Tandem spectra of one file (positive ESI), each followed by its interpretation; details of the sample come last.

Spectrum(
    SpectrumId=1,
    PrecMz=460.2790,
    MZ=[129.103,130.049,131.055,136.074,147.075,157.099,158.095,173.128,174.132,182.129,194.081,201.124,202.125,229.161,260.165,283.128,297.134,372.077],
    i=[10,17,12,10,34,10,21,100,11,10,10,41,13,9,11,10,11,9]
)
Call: Tentative composition C21H44NNaO6P+. This spectrum alone may not be enough to confirm it. Much of the strong signal is not assigned to this ion. It comes off at 2.6 min.

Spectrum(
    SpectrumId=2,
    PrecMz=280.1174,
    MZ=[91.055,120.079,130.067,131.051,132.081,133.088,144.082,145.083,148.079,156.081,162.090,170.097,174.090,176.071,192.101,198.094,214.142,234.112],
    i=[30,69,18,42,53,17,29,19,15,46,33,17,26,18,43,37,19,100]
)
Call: C14H18NO5+; most likely C14H17NO5 as [M+H]+. No structure assigned. A better scan would help confirm this. It comes off at 0.5 min.
Fragment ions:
- 234.112: C13H16NO3+ loss of CH2O2
- 176.071: C10H10NO2+ loss of C4H8O3
- 170.097: C12H12N+ loss of C2H6O5
- 156.081: C11H10N+ loss of C3H8O5
- 144.082: C10H10N+ loss of C4H8O5
- 133.088: C9H11N+•
- 132.081: C9H10N+ loss of C5H8O5
- 91.055: C7H7+ loss of C7H11NO5

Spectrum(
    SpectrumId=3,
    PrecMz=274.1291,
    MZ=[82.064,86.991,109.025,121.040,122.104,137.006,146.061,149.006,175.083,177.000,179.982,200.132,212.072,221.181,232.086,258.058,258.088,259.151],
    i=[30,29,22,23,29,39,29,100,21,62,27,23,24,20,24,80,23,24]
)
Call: Tentative composition C12H20NO6+. A better scan would help confirm this. Much of the strong signal is not assigned to this ion. It comes off at 1.0 min.

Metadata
Species: Mus musculus
Acquired on: impact
This injection: material: caecum tissue; health: healthy; extract: methanol-water (1:1); method: C18 RP-UHPLC, Bruker Maxis Impact, positive ESI
Study: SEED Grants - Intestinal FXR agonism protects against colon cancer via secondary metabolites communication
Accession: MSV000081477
